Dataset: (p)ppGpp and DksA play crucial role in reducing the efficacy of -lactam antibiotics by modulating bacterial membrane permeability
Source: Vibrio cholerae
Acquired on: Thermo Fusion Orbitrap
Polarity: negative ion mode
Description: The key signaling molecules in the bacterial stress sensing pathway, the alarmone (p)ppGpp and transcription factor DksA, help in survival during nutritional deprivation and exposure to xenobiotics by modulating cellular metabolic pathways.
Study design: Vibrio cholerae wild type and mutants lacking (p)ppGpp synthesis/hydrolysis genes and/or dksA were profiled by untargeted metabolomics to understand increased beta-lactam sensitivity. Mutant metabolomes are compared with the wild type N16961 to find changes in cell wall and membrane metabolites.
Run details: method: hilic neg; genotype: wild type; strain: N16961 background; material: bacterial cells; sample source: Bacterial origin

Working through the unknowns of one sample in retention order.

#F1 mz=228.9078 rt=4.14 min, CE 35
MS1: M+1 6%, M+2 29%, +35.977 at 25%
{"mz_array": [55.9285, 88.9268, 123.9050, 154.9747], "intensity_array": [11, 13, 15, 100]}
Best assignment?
Reads as inorganic or metal-containing ion. (p = 0.65)

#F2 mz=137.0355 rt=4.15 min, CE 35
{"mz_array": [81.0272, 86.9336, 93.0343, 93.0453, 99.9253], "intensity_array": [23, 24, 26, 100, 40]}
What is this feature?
Tentative composition C6H5N2O2-. The spectrum may be mixed.

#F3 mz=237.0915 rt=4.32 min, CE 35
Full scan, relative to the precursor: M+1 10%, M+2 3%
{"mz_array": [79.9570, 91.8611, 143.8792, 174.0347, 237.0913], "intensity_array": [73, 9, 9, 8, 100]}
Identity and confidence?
Likely formula C8H18N2O4S ([M-H]-, ion C8H17N2O4S-). (p = 0.89).
Structure candidates for C8H18N2O4S [M-H]-, most likely first: 4-(2-Hydroxyethyl)-1-piperazineethanesulfonic acid, O=S(=O)(O)CCN1CCN(CCO)CC1, p=0.32; Valiltramiprosate, CC(C)C(N)C(=O)NCCCS(=O)(=O)O, p=0.08; something else, p=0.60

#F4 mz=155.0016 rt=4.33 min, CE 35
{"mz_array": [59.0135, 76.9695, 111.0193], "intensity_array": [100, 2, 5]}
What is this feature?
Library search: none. Ranked ion formulas (unconfirmed): C3H7O5S- 0.23; C5H4N2O2P- 0.17.

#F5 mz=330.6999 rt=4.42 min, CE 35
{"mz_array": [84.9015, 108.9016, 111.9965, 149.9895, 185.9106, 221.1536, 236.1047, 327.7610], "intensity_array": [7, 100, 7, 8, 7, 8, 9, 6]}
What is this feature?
Reads as inorganic or metal-containing ion. (p = 0.80)

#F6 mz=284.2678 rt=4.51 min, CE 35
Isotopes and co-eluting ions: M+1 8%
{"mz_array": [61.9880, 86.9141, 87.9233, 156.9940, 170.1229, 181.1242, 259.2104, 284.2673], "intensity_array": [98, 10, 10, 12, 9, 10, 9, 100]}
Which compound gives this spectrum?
Tentative composition C18H35O2-. What was isolated is the M+1 isotope of that ion.

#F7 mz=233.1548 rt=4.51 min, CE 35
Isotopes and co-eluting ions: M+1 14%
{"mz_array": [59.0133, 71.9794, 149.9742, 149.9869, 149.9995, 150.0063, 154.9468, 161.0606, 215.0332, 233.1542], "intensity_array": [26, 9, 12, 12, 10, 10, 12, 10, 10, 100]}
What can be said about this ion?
Tentative composition C15H21O2-.

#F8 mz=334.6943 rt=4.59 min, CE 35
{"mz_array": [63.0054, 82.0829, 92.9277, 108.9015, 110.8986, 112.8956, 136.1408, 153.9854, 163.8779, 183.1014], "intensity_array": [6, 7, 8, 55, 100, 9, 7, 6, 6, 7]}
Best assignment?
Reads as inorganic or metal-containing ion. (p = 0.80)
